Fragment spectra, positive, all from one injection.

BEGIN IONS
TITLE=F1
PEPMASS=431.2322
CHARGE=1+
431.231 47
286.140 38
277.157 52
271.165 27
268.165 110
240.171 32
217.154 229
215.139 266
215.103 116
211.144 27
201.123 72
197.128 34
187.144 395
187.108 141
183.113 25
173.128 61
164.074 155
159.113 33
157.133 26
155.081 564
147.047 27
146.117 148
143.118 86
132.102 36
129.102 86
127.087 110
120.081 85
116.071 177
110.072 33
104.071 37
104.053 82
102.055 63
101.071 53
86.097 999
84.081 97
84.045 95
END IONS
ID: Best ion formula, uncertain: C19H35N4O5S+. Estimated probability 0.57. Eluted at 4.3 min.
Peak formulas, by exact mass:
  84.045 C4H6NO+
  84.081 C5H10N+
  86.097 C5H12N+
  101.071 C4H9N2O+
  102.055 C4H8NO2+
  104.053 C4H10NS+
  116.071 C5H10NO2+
  127.087 C6H11N2O+
  143.118 C7H15N2O+
  146.117 C7H16NO2+
  155.081 C7H11N2O2+
  164.074 C6H14NO2S+
  173.128 C8H17N2O2+
  187.108 C8H15N2O3+
  187.144 C9H19N2O2+
  201.123 C9H17N2O3+
  215.103 C9H15N2O4+
  215.139 C10H19N2O3+
  217.154 C10H21N2O3+
  268.165 C13H22N3O3+
  431.231 precursor

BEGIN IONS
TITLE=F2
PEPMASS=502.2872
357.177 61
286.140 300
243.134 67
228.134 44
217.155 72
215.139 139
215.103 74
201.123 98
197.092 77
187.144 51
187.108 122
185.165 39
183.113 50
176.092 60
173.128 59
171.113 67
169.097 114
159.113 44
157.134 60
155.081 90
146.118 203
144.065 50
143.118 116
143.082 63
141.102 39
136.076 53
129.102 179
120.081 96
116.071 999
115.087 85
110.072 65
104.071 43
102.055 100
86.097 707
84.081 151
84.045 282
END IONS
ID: Likely formula C22H39N5O8 ([M+H]+, ion C22H40N5O8+). A better scan would help confirm this. Estimated probability 0.85. Eluted at 4.4 min.
Peak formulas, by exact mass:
  84.045 C4H6NO+
  84.081 C5H10N+
  86.097 C5H12N+
  102.055 C4H8NO2+
  104.071 C4H10NO2+
  110.072 C5H8N3+
  115.087 C5H11N2O+
  116.071 C5H10NO2+
  136.076 C8H10NO+
  143.082 C6H11N2O2+
  143.118 C7H15N2O+
  144.065 C6H10NO3+
  146.118 C7H16NO2+
  155.081 C7H11N2O2+
  157.134 C8H17N2O+
  159.113 C7H15N2O2+
  169.097 C8H13N2O2+
  171.113 C8H15N2O2+
  173.128 C8H17N2O2+
  176.092 C7H14NO4+
  183.113 C9H15N2O2+
  187.108 C8H15N2O3+
  187.144 C9H19N2O2+
  197.092 C9H13N2O3+
  201.123 C9H17N2O3+
  215.103 C9H15N2O4+
  215.139 C10H19N2O3+
  217.155 C10H21N2O3+
  228.134 C10H18N3O3+
  243.134 C11H19N2O4+
  286.140 C12H20N3O5+
  357.177 C15H25N4O6+

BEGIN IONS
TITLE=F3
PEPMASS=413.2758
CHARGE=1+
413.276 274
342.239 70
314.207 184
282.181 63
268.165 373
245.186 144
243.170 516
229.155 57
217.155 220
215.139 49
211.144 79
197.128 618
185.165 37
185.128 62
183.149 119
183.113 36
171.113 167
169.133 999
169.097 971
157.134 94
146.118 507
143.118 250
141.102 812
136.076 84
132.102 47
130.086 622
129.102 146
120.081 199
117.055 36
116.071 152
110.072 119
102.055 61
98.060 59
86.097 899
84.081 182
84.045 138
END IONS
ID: Likely formula C20H36N4O5 ([M+H]+, ion C20H37N4O5+). Estimated probability 0.84. Eluted at 4.5 min.
Peak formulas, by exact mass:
  84.045 C4H6NO+
  84.081 C5H10N+
  86.097 C5H12N+
  98.060 C5H8NO+
  102.055 C4H8NO2+
  110.072 C5H8N3+
  116.071 C5H10NO2+
  130.086 C6H12NO2+
  132.102 C6H14NO2+
  136.076 C8H10NO+
  141.102 C7H13N2O+
  143.118 C7H15N2O+
  146.118 C7H16NO2+
  157.134 C8H17N2O+
  169.097 C8H13N2O2+
  169.133 C9H17N2O+
  171.113 C8H15N2O2+
  183.149 C10H19N2O+
  185.128 C9H17N2O2+
  197.128 C10H17N2O2+
  211.144 C11H19N2O2+
  215.139 C10H19N2O3+
  217.155 C10H21N2O3+
  229.155 C11H21N2O3+
  243.170 C12H23N2O3+
  245.186 C12H25N2O3+
  268.165 C13H22N3O3+
  282.181 C14H24N3O3+
  314.207 C15H28N3O4+ (C5H9NO lost)
  342.239 C17H32N3O4+ (C3H5NO lost)
  413.276 precursor

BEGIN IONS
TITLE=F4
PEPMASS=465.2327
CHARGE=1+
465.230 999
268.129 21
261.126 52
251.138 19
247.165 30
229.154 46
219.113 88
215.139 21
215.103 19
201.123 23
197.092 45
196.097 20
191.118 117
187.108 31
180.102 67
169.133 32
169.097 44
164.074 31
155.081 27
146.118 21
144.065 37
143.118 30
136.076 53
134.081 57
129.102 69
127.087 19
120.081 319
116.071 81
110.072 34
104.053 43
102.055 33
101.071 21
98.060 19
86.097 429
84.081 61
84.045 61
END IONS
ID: Fragments with one fitting formula: 169.133 C9H17N2O+, 169.097 C8H13N2O2+, 155.081 C7H11N2O2+, 144.065 C6H10NO3+, 143.118 C7H15N2O+, 136.076 C8H10NO+, 134.081 C5H12NO3+, 116.071 C5H10NO2+, 110.072 C5H8N3+, 102.055 C4H8NO2+, 86.097 C5H12N+, 84.081 C5H10N+, 84.045 C4H6NO+. No formula scored well. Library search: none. Eluted at 4.5 min.

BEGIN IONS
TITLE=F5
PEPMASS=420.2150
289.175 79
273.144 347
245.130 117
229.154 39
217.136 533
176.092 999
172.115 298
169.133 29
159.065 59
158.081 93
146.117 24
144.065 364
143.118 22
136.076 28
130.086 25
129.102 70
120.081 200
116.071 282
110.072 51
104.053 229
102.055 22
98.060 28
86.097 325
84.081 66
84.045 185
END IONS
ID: Likely formula C18H33N3O6S ([M+H]+, ion C18H34N3O6S+). Estimated probability 0.82. Eluted at 4.4 min.
Peak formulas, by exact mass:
  84.045 C4H6NO+
  84.081 C5H10N+
  86.097 C5H12N+
  104.053 C4H10NS+
  110.072 C5H8N3+
  116.071 C5H10NO2+
  144.065 C6H10NO3+
  158.081 C7H12NO3+
  159.065 C7H11O4+
  172.115 C9H18NS+
  176.092 C7H14NO4+
  217.136 C10H21N2OS+
  273.144 C12H21N2O5+
  289.175 C13H25N2O5+

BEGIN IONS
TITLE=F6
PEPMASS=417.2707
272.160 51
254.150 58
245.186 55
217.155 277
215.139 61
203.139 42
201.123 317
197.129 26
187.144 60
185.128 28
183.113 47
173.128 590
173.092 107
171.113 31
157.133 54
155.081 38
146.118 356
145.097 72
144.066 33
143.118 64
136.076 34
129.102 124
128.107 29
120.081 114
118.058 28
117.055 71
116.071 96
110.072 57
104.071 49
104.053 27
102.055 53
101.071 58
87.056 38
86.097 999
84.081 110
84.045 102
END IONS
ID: Likely formula C19H36N4O6 ([M+H]+, ion C19H37N4O6+). Estimated probability 0.82. Eluted at 4.3 min.
Peak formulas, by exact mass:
  84.045 C4H6NO+
  84.081 C5H10N+
  86.097 C5H12N+
  101.071 C4H9N2O+
  102.055 C4H8NO2+
  104.071 C4H10NO2+
  110.072 C5H8N3+
  116.071 C5H10NO2+
  117.055 C5H9O3+
  143.118 C7H15N2O+
  145.097 C6H13N2O2+
  146.118 C7H16NO2+
  157.133 C8H17N2O+
  173.092 C7H13N2O3+
  173.128 C8H17N2O2+
  183.113 C9H15N2O2+
  187.144 C9H19N2O2+
  201.123 C9H17N2O3+
  203.139 C9H19N2O3+
  215.139 C10H19N2O3+
  217.155 C10H21N2O3+
  245.186 C12H25N2O3+
  254.150 C12H20N3O3+
  272.160 C12H22N3O4+

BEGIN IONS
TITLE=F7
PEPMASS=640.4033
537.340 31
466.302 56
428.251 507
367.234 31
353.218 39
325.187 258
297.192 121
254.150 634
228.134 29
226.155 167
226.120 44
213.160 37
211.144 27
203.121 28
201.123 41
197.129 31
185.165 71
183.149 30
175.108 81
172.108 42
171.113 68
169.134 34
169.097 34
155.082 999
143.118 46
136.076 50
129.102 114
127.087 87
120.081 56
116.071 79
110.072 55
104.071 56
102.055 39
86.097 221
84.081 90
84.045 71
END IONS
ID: Likely formula C30H53N7O8 ([M+H]+, ion C30H54N7O8+). Estimated probability 0.83. Eluted at 4.3 min.
Peak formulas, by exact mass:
  84.045 C4H6NO+
  84.081 C5H10N+
  86.097 C5H12N+
  104.071 C4H10NO2+
  110.072 C5H8N3+
  116.071 C5H10NO2+
  127.087 C6H11N2O+
  136.076 C8H10NO+
  143.118 C7H15N2O+
  155.082 C7H11N2O2+
  171.113 C8H15N2O2+
  172.108 C7H14N3O2+
  175.108 C7H15N2O3+
  185.165 C10H21N2O+
  201.123 C9H17N2O3+
  226.155 C11H20N3O2+
  254.150 C12H20N3O3+
  325.187 C15H25N4O4+
  428.251 C19H34N5O6+
  466.302 C23H40N5O5+

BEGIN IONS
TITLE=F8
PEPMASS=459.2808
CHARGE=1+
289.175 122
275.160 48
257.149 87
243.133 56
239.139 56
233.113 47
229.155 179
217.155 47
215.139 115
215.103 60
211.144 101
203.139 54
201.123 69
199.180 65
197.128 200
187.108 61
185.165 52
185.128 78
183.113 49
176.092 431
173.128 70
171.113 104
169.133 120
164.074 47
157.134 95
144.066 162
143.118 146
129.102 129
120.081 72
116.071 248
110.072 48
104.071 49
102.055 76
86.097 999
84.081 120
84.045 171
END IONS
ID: Best ion formula, uncertain: C21H39N4O7+. Estimated probability 0.54. Eluted at 4.4 min.
Peak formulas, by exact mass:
  84.045 C4H6NO+
  84.081 C5H10N+
  86.097 C5H12N+
  102.055 C4H8NO2+
  104.071 C4H10NO2+
  110.072 C5H8N3+
  116.071 C5H10NO2+
  143.118 C7H15N2O+
  144.066 C6H10NO3+
  157.134 C8H17N2O+
  169.133 C9H17N2O+
  171.113 C8H15N2O2+
  173.128 C8H17N2O2+
  176.092 C7H14NO4+
  183.113 C9H15N2O2+
  185.128 C9H17N2O2+
  185.165 C10H21N2O+
  187.108 C8H15N2O3+
  197.128 C10H17N2O2+
  199.180 C11H23N2O+
  201.123 C9H17N2O3+
  203.139 C9H19N2O3+
  211.144 C11H19N2O2+
  215.103 C9H15N2O4+
  215.139 C10H19N2O3+
  217.155 C10H21N2O3+
  229.155 C11H21N2O3+
  233.113 C9H17N2O5+
  239.139 C12H19N2O3+
  243.133 C11H19N2O4+
  257.149 C12H21N2O4+
  275.160 C12H23N2O5+
  289.175 C13H25N2O5+

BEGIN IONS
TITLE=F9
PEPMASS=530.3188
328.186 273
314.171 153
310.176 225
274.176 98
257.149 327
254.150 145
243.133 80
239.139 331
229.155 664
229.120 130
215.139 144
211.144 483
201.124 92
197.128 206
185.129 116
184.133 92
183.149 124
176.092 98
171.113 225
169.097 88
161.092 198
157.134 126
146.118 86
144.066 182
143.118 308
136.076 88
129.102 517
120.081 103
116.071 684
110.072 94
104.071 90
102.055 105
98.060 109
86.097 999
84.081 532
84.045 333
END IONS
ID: Best ion formula, uncertain: C24H44N5O8+. A better scan would help confirm this. Estimated probability 0.74. Eluted at 4.3 min.
Peak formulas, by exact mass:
  84.045 C4H6NO+
  84.081 C5H10N+
  86.097 C5H12N+
  98.060 C5H8NO+
  102.055 C4H8NO2+
  104.071 C4H10NO2+
  110.072 C5H8N3+
  116.071 C5H10NO2+
  136.076 C8H10NO+
  143.118 C7H15N2O+
  144.066 C6H10NO3+
  146.118 C7H16NO2+
  157.134 C8H17N2O+
  161.092 C6H13N2O3+
  169.097 C8H13N2O2+
  171.113 C8H15N2O2+
  176.092 C7H14NO4+
  183.149 C10H19N2O+
  184.133 C10H18NO2+
  185.129 C9H17N2O2+
  197.128 C10H17N2O2+
  201.124 C9H17N2O3+
  211.144 C11H19N2O2+
  215.139 C10H19N2O3+
  229.120 C13H15N3O+•
  229.155 C11H21N2O3+
  239.139 C12H19N2O3+
  243.133 C11H19N2O4+
  254.150 C12H20N3O3+
  257.149 C12H21N2O4+
  274.176 C12H24N3O4+
  310.176 C15H24N3O4+
  314.171 C14H24N3O5+
  328.186 C15H26N3O5+

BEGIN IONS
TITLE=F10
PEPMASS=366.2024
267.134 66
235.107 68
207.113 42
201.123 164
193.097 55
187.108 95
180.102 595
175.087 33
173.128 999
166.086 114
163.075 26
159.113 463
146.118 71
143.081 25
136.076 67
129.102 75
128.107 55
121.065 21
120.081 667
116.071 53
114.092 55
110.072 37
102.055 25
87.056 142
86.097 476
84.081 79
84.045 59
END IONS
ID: Likely formula C18H27N3O5 ([M+H]+, ion C18H28N3O5+). Class: Polypeptides. A better scan would help confirm this. Estimated probability 0.88. Eluted at 4.4 min.
Peak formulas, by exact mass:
  84.045 C4H6NO+
  84.081 C5H10N+
  86.097 C5H12N+
  87.056 C3H7N2O+
  114.092 C6H12NO+
  116.071 C5H10NO2+
  128.107 C7H14NO+
  136.076 C8H10NO+
  146.118 C7H16NO2+
  159.113 C7H15N2O2+
  166.086 C9H12NO2+
  173.128 C8H17N2O2+
  180.102 C10H14NO2+
  187.108 C8H15N2O3+
  193.097 C10H13N2O2+
  201.123 C9H17N2O3+
  207.113 C11H15N2O2+
  235.107 C12H15N2O3+
  267.134 C13H19N2O4+ (C5H9NO lost)
Chance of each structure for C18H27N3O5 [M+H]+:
  Ser-Phe-Leu, CC(C)CC(NC(=O)C(Cc1ccccc1)NC(=O)C(N)CO)C(=O)O 0.16
  Ser-Phe-Ile, CCC(C)C(NC(=O)C(Cc1ccccc1)NC(=O)C(N)CO)C(=O)O 0.11
  something else 0.73

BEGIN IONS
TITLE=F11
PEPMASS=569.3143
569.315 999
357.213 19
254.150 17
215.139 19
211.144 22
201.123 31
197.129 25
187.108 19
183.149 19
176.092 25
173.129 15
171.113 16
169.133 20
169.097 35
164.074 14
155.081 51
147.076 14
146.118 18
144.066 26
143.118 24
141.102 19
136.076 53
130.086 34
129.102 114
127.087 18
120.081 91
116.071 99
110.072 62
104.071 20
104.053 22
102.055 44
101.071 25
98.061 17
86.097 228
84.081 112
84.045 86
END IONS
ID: Fragments with one fitting formula: 173.129 C8H17N2O2+, 171.113 C8H15N2O2+, 169.133 C9H17N2O+, 169.097 C8H13N2O2+, 155.081 C7H11N2O2+, 147.076 C5H11N2O3+, 146.118 C7H16NO2+, 144.066 C6H10NO3+, 143.118 C7H15N2O+, 141.102 C7H13N2O+, 136.076 C8H10NO+, 130.086 C6H12NO2+, 127.087 C6H11N2O+, 116.071 C5H10NO2+, 110.072 C5H8N3+, 104.071 C4H10NO2+, 102.055 C4H8NO2+, 101.071 C4H9N2O+, 98.061 C5H8NO+, 86.097 C5H12N+. No formula scored well. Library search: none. Eluted at 4.4 min.

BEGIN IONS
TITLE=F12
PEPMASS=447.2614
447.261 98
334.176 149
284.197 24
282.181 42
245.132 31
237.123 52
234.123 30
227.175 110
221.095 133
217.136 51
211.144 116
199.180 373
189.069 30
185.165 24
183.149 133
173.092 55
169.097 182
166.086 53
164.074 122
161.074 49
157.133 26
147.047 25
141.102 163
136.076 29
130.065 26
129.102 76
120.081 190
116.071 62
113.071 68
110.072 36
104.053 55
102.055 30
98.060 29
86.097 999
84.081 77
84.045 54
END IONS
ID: Best ion formula, uncertain: C23H35N4O5+. A better scan would help confirm this. Estimated probability 0.67. Eluted at 4.5 min.
Peak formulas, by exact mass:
  84.045 C4H6NO+
  84.081 C5H10N+
  86.097 C5H12N+
  113.071 C5H9N2O+
  116.071 C5H10NO2+
  141.102 C7H13N2O+
  166.086 C9H12NO2+
  169.097 C8H13N2O2+
  173.092 C7H13N2O3+
  183.149 C10H19N2O+
  199.180 C11H23N2O+
  211.144 C11H19N2O2+
  227.175 C12H23N2O2+
  237.123 C12H17N2O3+
  282.181 C14H24N3O3+
  334.176 C17H24N3O4+
  447.261 precursor

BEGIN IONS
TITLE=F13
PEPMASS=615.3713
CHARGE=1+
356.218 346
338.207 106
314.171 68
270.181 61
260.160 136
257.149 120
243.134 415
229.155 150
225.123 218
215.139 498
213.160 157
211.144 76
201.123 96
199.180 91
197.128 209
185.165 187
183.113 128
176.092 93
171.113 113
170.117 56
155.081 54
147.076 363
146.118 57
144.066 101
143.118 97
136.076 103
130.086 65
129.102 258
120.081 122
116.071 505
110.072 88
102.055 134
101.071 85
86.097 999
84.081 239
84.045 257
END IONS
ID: Best ion formula, uncertain: C28H51N6O9+. Estimated probability 0.57. Eluted at 4.5 min.
Peak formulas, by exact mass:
  84.045 C4H6NO+
  84.081 C5H10N+
  86.097 C5H12N+
  101.071 C4H9N2O+
  102.055 C4H8NO2+
  110.072 C5H8N3+
  116.071 C5H10NO2+
  130.086 C6H12NO2+
  136.076 C8H10NO+
  143.118 C7H15N2O+
  144.066 C6H10NO3+
  146.118 C7H16NO2+
  147.076 C5H11N2O3+
  155.081 C7H11N2O2+
  170.117 C9H16NO2+
  171.113 C8H15N2O2+
  176.092 C7H14NO4+
  183.113 C9H15N2O2+
  185.165 C10H21N2O+
  197.128 C10H17N2O2+
  199.180 C11H23N2O+
  201.123 C9H17N2O3+
  211.144 C11H19N2O2+
  213.160 C11H21N2O2+
  215.139 C10H19N2O3+
  225.123 C11H17N2O3+
  229.155 C11H21N2O3+
  243.134 C11H19N2O4+
  257.149 C12H21N2O4+
  260.160 C11H22N3O4+
  270.181 C13H24N3O3+
  314.171 C14H24N3O5+
  338.207 C17H28N3O4+
  356.218 C17H30N3O5+

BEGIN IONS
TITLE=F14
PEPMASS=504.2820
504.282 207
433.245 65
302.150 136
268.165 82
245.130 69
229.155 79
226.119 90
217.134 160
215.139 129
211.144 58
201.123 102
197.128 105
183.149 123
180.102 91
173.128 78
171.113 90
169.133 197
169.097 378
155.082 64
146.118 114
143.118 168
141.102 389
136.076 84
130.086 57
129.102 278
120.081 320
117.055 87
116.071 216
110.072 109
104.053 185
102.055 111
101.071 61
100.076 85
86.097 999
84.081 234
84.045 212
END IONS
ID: Best ion formula, uncertain: C25H38N5O6+. The call may need more than this one scan. Estimated probability 0.60. Eluted at 4.6 min.
Peak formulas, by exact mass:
  84.045 C4H6NO+
  84.081 C5H10N+
  86.097 C5H12N+
  100.076 C5H10NO+
  101.071 C4H9N2O+
  102.055 C4H8NO2+
  110.072 C5H8N3+
  116.071 C5H10NO2+
  117.055 C5H9O3+
  130.086 C6H12NO2+
  136.076 C8H10NO+
  141.102 C7H13N2O+
  143.118 C7H15N2O+
  146.118 C7H16NO2+
  155.082 C7H11N2O2+
  169.097 C8H13N2O2+
  169.133 C9H17N2O+
  171.113 C8H15N2O2+
  173.128 C8H17N2O2+
  180.102 C10H14NO2+
  183.149 C10H19N2O+
  197.128 C10H17N2O2+
  201.123 C9H17N2O3+
  211.144 C11H19N2O2+
  215.139 C10H19N2O3+
  217.134 C13H17N2O+
  226.119 C10H16N3O3+
  229.155 C11H21N2O3+
  268.165 C13H22N3O3+
  302.150 C16H20N3O3+
  433.245 C22H33N4O5+ (C3H5NO lost)
  504.282 precursor

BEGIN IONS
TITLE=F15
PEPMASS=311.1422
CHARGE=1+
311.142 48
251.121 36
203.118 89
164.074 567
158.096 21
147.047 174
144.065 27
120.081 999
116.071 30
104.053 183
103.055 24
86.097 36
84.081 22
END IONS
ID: Likely COC(=O)C(CCSC)NC(=O)C(N)Cc1ccccc1 or a close isomer (C15H22N2O3S, [M+H]+). Class: Carboxylic acids and derivatives. Estimated probability 0.74. Eluted at 4.3 min.
Peak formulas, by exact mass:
  104.053 C4H10NS+
  147.047 C6H11O2S+
  164.074 C6H14NO2S+
  203.118 C12H15N2O+
  311.142 precursor
Chance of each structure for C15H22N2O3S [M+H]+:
  COC(=O)C(CCSC)NC(=O)C(N)Cc1ccccc1 0.74
  something else 0.26

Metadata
Species named by the depositors: Lingulodinium
MS platform: Q Exactive
Setting: coastal pier, red tide bloom
Method: positive mode
Material: seawater dissolved organic matter (PPL extracted)
Study: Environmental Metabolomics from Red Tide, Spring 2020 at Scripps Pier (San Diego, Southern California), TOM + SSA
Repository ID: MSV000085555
